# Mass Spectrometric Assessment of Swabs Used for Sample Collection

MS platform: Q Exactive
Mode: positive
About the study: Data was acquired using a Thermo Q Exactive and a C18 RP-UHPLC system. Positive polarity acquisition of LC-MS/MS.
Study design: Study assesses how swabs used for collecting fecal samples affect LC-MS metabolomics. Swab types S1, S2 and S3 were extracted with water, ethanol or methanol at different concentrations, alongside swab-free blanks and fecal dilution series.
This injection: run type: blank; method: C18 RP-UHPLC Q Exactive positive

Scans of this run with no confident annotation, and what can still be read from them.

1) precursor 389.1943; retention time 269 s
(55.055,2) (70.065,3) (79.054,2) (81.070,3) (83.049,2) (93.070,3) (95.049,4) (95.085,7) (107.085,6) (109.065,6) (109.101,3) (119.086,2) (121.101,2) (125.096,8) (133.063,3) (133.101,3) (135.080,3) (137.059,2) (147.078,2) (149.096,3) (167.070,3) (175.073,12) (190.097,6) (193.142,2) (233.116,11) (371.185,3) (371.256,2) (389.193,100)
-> Precursor loses H2O to 371.185. Small ions: 149.096 C10H13O+, 135.080 C9H11O+, 133.101 C10H13+, 121.101 C9H13+, 119.086 C9H11+, 109.101 C8H13+, 109.065 C7H9O+, 107.085 C8H11+, 95.085 C7H11+, 95.049 C6H7O+, 93.070 C7H9+, 83.049 C5H7O+, 81.070 C6H9+, 79.054 C6H7+, 70.065 C4H8N+, 55.055 C4H7+. Commonly read as 70.065 (proline immonium), though other structures fit.

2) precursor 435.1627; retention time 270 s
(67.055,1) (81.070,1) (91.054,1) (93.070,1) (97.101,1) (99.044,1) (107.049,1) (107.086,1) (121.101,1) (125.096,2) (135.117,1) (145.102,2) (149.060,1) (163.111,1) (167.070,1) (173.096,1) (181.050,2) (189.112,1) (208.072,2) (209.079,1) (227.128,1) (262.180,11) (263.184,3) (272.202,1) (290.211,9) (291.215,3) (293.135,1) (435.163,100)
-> Tentative composition C20H28NaO9+. A better scan would help confirm this.

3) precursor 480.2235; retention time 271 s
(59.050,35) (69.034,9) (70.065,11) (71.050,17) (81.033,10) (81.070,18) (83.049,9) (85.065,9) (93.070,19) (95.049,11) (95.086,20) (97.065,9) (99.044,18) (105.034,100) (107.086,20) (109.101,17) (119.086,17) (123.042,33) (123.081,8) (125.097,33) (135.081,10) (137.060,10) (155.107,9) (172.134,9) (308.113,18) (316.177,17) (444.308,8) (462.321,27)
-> Small ions: 172.134 C9H18NO2+, 155.107 C9H15O2+, 135.081 C9H11O+, 125.097 C8H13O+, 123.081 C8H11O+, 119.086 C9H11+, 109.101 C8H13+, 107.086 C8H11+, 99.044 C5H7O2+, 97.065 C6H9O+, 95.086 C7H11+, 95.049 C6H7O+, 93.070 C7H9+, 85.065 C5H9O+, 83.049 C5H7O+, 81.070 C6H9+, 81.033 C5H5O+, 71.050 C4H7O+, 70.065 C4H8N+, 69.034 C4H5O+, 59.050 C3H7O+.

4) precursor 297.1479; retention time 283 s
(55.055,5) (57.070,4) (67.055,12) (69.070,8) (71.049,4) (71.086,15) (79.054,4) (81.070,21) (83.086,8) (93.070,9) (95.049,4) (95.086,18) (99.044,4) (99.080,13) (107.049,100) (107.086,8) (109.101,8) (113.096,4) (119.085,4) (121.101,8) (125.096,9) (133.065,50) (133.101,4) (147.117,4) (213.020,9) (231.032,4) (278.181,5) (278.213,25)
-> Tentative composition C19H21O3+.
Assigned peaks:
- 133.101 C10H13+ (C9H8O3 lost)
- 133.065 C9H9O+ (C10H12O2 lost)
- 125.096 C8H13O+ (C11H8O2 lost)
- 121.101 C9H13+ (C10H8O3 lost)
- 113.096 C7H13O+ (C12H8O2 lost)
- 109.101 C8H13+ (C11H8O3 lost)
- 107.086 C8H11+ (C11H10O3 lost)
- 107.049 C7H7O+ (C12H14O2 lost)
- 99.080 C6H11O+ (C13H10O2 lost)
- 95.086 C7H11+
- 93.070 C7H9+
- 83.086 C6H11+
- 81.070 C6H9+
- 79.054 C6H7+
- 71.086 C5H11+
- 71.049 C4H7O+
- 69.070 C5H9+
- 67.055 C5H7+
- 57.070 C4H9+
- 55.055 C4H7+

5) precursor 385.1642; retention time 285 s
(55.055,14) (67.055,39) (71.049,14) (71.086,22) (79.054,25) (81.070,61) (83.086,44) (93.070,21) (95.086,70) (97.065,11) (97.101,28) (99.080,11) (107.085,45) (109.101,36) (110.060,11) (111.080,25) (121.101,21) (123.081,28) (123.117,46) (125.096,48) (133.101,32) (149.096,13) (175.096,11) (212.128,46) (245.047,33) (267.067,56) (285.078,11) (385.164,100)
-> Small ions: 149.096 C10H13O+, 133.101 C10H13+, 125.096 C8H13O+, 123.117 C9H15+, 123.081 C8H11O+, 121.101 C9H13+, 111.080 C7H11O+, 110.060 C6H8NO+, 109.101 C8H13+, 107.085 C8H11+, 99.080 C6H11O+, 97.101 C7H13+, 97.065 C6H9O+, 95.086 C7H11+, 93.070 C7H9+, 83.086 C6H11+, 81.070 C6H9+, 79.054 C6H7+, 71.086 C5H11+, 71.049 C4H7O+, 67.055 C5H7+, 55.055 C4H7+.

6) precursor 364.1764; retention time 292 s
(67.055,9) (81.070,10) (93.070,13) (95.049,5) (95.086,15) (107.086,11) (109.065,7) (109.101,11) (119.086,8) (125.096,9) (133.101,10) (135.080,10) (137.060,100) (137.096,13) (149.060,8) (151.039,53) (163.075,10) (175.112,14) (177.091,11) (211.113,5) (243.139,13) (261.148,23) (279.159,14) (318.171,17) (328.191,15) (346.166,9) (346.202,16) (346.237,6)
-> Tentative composition C19H26NO6+.
Assigned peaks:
- 346.166 C19H24NO5+ (H2O lost)
- 318.171 C18H24NO4+ (CH2O2 lost)
- 279.159 C16H23O4+ (C3H3NO2 lost)
- 261.148 C16H21O3+ (C3H5NO3 lost)
- 243.139 C16H19O2+ (C3H7NO4 lost)
- 211.113 C15H15O+ (C4H11NO5 lost)
- 177.091 C11H13O2+ (C8H13NO4 lost)
- 175.112 C12H15O+ (C7H11NO5 lost)
- 163.075 C10H11O2+
- 151.039 C8H7O3+
- 149.060 C9H9O2+
- 137.096 C9H13O+
- 137.060 C8H9O2+
- 135.080 C9H11O+
- 133.101 C10H13+
- 125.096 C8H13O+
- 119.086 C9H11+
- 109.101 C8H13+
- 109.065 C7H9O+
- 107.086 C8H11+
- 95.086 C7H11+
- 95.049 C6H7O+
- 93.070 C7H9+
- 81.070 C6H9+
- 67.055 C5H7+

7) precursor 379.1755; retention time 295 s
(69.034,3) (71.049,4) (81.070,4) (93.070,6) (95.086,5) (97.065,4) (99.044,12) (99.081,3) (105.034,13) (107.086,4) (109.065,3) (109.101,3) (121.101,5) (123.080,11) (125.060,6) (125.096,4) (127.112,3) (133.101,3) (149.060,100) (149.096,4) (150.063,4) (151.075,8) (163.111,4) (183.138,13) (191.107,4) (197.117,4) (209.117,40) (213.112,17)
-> Ranked ion formulas (unconfirmed): C20H27O7+ (score 0.81, explains 97%). The first would be C20H26O7 as [M+H]+. If C20H27O7+: peaks explained: 213.112 C11H17O4+, 209.117 C12H17O3+, 183.138 C11H19O2+, 151.075 C9H11O2+, 149.060 C9H9O2+, 125.096 C8H13O+, 125.060 C7H9O2+, 123.080 C8H11O+, 121.101 C9H13+, 105.034 C7H5O+, 99.044 C5H7O2+, 97.065 C6H9O+, 95.086 C7H11+, 93.070 C7H9+, 81.070 C6H9+.

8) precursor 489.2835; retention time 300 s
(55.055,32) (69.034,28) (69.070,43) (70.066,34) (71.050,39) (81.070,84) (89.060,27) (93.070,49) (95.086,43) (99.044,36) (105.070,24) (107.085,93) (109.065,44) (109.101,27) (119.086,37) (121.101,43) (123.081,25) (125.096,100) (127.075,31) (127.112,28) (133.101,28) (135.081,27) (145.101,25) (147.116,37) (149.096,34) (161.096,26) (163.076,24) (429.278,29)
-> Small ions: 149.096 C10H13O+, 147.116 C11H15+, 145.101 C11H13+, 135.081 C9H11O+, 133.101 C10H13+, 127.112 C8H15O+, 125.096 C8H13O+, 123.081 C8H11O+, 121.101 C9H13+, 119.086 C9H11+, 109.101 C8H13+, 109.065 C7H9O+, 107.085 C8H11+, 105.070 C8H9+, 99.044 C5H7O2+, 95.086 C7H11+, 93.070 C7H9+, 89.060 C4H9O2+, 81.070 C6H9+, 71.050 C4H7O+, 70.066 C4H8N+, 69.070 C5H9+, 69.034 C4H5O+, 55.055 C4H7+. Commonly read as 89.060 (polyethylene glycol unit), 70.066 (proline immonium), though other structures fit.

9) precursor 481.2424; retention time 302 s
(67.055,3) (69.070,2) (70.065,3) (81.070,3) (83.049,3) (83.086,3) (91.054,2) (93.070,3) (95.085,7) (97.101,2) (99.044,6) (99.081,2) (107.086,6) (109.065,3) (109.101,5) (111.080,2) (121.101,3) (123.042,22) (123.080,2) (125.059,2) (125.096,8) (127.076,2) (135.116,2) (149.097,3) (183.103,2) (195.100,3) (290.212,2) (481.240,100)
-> Small ions: 149.097 C10H13O+, 135.116 C10H15+, 127.076 C7H11O2+, 125.096 C8H13O+, 123.080 C8H11O+, 121.101 C9H13+, 109.101 C8H13+, 109.065 C7H9O+, 107.086 C8H11+, 99.081 C6H11O+, 99.044 C5H7O2+, 97.101 C7H13+, 95.085 C7H11+, 93.070 C7H9+, 91.054 C7H7+, 83.086 C6H11+, 83.049 C5H7O+, 81.070 C6H9+, 70.065 C4H8N+, 69.070 C5H9+, 67.055 C5H7+.

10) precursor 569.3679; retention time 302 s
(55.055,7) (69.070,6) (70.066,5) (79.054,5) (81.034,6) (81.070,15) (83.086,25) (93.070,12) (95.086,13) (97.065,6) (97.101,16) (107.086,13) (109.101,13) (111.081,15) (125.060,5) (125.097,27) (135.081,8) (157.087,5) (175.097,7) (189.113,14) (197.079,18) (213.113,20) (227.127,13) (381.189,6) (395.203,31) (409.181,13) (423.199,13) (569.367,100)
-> Small ions: 157.087 C8H13O3+, 135.081 C9H11O+, 125.097 C8H13O+, 125.060 C7H9O2+, 111.081 C7H11O+, 109.101 C8H13+, 107.086 C8H11+, 97.101 C7H13+, 97.065 C6H9O+, 95.086 C7H11+, 93.070 C7H9+, 83.086 C6H11+, 81.070 C6H9+, 81.034 C5H5O+, 79.054 C6H7+, 70.066 C4H8N+, 69.070 C5H9+, 55.055 C4H7+. Commonly read as 70.066 (proline immonium), though other structures fit.

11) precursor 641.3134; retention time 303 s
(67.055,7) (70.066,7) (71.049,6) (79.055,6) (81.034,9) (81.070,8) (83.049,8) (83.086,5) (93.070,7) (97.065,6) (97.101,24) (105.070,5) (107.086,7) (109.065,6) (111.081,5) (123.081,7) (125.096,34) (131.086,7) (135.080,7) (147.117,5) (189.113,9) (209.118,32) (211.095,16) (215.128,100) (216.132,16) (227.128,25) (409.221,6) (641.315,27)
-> Tentative composition C30H50NaO13+. This ion alone may not settle the call.
Assigned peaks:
- 641.315 precursor
- 227.128 C12H19O4+
- 215.128 C11H19O4+
- 211.095 C9H16NaO4+
- 209.118 C12H17O3+
- 189.113 C9H17O4+
- 147.117 C11H15+
- 135.080 C9H11O+
- 131.086 C10H11+
- 125.096 C8H13O+
- 123.081 C8H11O+
- 111.081 C7H11O+
- 109.065 C7H9O+
- 107.086 C8H11+
- 105.070 C8H9+
- 97.101 C7H13+
- 97.065 C6H9O+
- 93.070 C7H9+
- 83.086 C6H11+
- 83.049 C5H7O+
- 81.070 C6H9+
- 81.034 C5H5O+
- 79.055 C6H7+
- 71.049 C4H7O+
- 67.055 C5H7+

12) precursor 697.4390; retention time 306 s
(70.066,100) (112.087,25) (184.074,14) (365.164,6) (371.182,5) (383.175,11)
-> Small ions: 112.087 C5H10N3+, 70.066 C4H8N+. Commonly read as 70.066 (proline immonium), though other structures fit.

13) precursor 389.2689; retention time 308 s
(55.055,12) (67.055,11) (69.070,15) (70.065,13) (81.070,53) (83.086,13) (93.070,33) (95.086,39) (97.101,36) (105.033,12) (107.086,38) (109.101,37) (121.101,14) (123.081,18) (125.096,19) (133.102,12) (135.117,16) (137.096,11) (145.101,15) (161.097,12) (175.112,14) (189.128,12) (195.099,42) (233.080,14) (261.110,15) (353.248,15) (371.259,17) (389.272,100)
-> Precursor loses H2O to 371.259, 2 H2O to 353.248. Small ions: 145.101 C11H13+, 137.096 C9H13O+, 135.117 C10H15+, 133.102 C10H13+, 125.096 C8H13O+, 123.081 C8H11O+, 121.101 C9H13+, 109.101 C8H13+, 107.086 C8H11+, 97.101 C7H13+, 95.086 C7H11+, 93.070 C7H9+, 83.086 C6H11+, 81.070 C6H9+, 70.065 C4H8N+, 69.070 C5H9+, 67.055 C5H7+, 55.055 C4H7+. Commonly read as 70.065 (proline immonium), though other structures fit.

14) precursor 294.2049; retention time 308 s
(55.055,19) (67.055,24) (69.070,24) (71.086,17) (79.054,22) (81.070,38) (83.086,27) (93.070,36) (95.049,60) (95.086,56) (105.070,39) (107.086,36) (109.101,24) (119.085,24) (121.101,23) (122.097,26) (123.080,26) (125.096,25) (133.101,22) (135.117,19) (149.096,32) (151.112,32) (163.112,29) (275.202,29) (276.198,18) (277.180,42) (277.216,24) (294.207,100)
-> Tentative composition C17H28NO3+.
Assigned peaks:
- 294.207 precursor
- 277.180 C17H25O3+ (NH3 lost)
- 163.112 C11H15O+ (C6H13NO2 lost)
- 151.112 C10H15O+ (C7H13NO2 lost)
- 149.096 C10H13O+ (C7H15NO2 lost)
- 135.117 C10H15+ (C7H13NO3 lost)
- 133.101 C10H13+ (C7H15NO3 lost)
- 125.096 C8H13O+ (C9H15NO2 lost)
- 123.080 C8H11O+ (C9H17NO2 lost)
- 122.097 C8H12N+ (C9H16O3 lost)
- 121.101 C9H13+ (C8H15NO3 lost)
- 119.085 C9H11+ (C8H17NO3 lost)
- 109.101 C8H13+ (C9H15NO3 lost)
- 107.086 C8H11+ (C9H17NO3 lost)
- 105.070 C8H9+ (C9H19NO3 lost)
- 95.086 C7H11+ (C10H17NO3 lost)
- 95.049 C6H7O+ (C11H21NO2 lost)
- 93.070 C7H9+
- 83.086 C6H11+
- 81.070 C6H9+
- 79.054 C6H7+
- 71.086 C5H11+
- 69.070 C5H9+
- 67.055 C5H7+
- 55.055 C4H7+

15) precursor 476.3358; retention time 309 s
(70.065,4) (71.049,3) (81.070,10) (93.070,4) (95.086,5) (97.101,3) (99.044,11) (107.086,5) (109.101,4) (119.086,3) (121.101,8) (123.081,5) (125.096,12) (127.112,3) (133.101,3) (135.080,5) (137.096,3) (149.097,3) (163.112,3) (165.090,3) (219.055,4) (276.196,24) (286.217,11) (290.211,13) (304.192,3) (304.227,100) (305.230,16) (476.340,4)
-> Ranked ion formulas (unconfirmed): C28H46NO5+ (score 0.73, explains 87%). If C28H46NO5+: assigned ions: 304.227 C19H30NO2+, 290.211 C18H28NO2+, 286.217 C19H28NO+, 276.196 C17H26NO2+, 135.080 C9H11O+, 125.096 C8H13O+, 123.081 C8H11O+, 121.101 C9H13+, 109.101 C8H13+, 107.086 C8H11+, 99.044 C5H7O2+, 95.086 C7H11+, 81.070 C6H9+, 70.065 C4H8N+.

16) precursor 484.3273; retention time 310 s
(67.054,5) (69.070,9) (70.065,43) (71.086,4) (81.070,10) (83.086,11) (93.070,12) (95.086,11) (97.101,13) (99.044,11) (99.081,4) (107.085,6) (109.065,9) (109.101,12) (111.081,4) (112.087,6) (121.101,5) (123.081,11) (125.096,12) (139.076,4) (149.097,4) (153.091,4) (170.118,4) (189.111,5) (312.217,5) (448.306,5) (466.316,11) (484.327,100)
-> Tentative composition C26H46NO7+.
Assigned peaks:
- 484.327 precursor
- 466.316 C26H44NO6+ (H2O lost)
- 448.306 C26H42NO5+ (2 H2O lost)
- 312.217 C17H30NO4+ (C9H16O3 lost)
- 170.118 C9H16NO2+
- 153.091 C9H13O2+
- 149.097 C10H13O+
- 139.076 C8H11O2+
- 125.096 C8H13O+
- 123.081 C8H11O+
- 121.101 C9H13+
- 111.081 C7H11O+
- 109.101 C8H13+
- 109.065 C7H9O+
- 107.085 C8H11+
- 99.081 C6H11O+
- 99.044 C5H7O2+
- 97.101 C7H13+
- 95.086 C7H11+
- 93.070 C7H9+
- 83.086 C6H11+
- 81.070 C6H9+
- 71.086 C5H11+
- 70.065 C4H8N+
- 69.070 C5H9+
- 67.054 C5H7+

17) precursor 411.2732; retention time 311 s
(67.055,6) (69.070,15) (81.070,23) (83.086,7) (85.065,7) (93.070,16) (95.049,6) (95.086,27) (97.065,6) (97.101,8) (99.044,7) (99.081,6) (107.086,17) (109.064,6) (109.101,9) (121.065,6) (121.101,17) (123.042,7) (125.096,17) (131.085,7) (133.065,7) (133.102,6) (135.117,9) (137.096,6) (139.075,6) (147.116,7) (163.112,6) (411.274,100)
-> Likely formula C23H38O6 ([M+H]+, ion C23H39O6+).
Assigned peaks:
- 411.274 precursor
- 163.112 C11H15O+
- 147.116 C11H15+
- 139.075 C8H11O2+
- 137.096 C9H13O+
- 135.117 C10H15+
- 133.102 C10H13+
- 133.065 C9H9O+
- 131.085 C10H11+
- 125.096 C8H13O+
- 121.101 C9H13+
- 121.065 C8H9O+
- 109.101 C8H13+
- 109.064 C7H9O+
- 107.086 C8H11+
- 99.081 C6H11O+
- 99.044 C5H7O2+
- 97.101 C7H13+
- 97.065 C6H9O+
- 95.086 C7H11+
- 95.049 C6H7O+
- 93.070 C7H9+
- 85.065 C5H9O+
- 83.086 C6H11+
- 81.070 C6H9+
- 69.070 C5H9+
- 67.055 C5H7+

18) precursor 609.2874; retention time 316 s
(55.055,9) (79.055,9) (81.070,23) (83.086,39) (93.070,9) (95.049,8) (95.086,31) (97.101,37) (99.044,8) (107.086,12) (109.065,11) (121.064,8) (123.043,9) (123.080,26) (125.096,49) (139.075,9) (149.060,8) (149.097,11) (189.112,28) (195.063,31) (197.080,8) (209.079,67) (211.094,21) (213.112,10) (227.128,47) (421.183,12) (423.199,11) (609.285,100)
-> Ranked ion formulas (unconfirmed): C29H46NaO12+ (score 0.28, explains 100%). Small ions: 149.097 C10H13O+, 125.096 C8H13O+, 123.080 C8H11O+, 109.065 C7H9O+, 107.086 C8H11+, 99.044 C5H7O2+, 97.101 C7H13+, 95.086 C7H11+, 95.049 C6H7O+, 93.070 C7H9+, 83.086 C6H11+, 81.070 C6H9+, 79.055 C6H7+, 55.055 C4H7+.

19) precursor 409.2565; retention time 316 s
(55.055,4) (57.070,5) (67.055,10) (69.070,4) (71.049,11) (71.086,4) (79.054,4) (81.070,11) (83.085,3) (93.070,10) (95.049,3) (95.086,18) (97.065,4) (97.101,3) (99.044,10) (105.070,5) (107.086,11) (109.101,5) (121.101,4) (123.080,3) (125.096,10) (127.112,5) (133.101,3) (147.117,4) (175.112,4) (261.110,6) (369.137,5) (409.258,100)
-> Ranked ion formulas (unconfirmed): C23H37O6+ (score 0.27, explains 91%). Small ions: 147.117 C11H15+, 133.101 C10H13+, 127.112 C8H15O+, 125.096 C8H13O+, 121.101 C9H13+, 109.101 C8H13+, 107.086 C8H11+, 105.070 C8H9+, 99.044 C5H7O2+, 97.101 C7H13+, 97.065 C6H9O+, 95.086 C7H11+, 95.049 C6H7O+, 93.070 C7H9+, 83.085 C6H11+, 81.070 C6H9+, 79.054 C6H7+, 71.086 C5H11+, 71.049 C4H7O+, 69.070 C5H9+, 67.055 C5H7+, 57.070 C4H9+, 55.055 C4H7+.
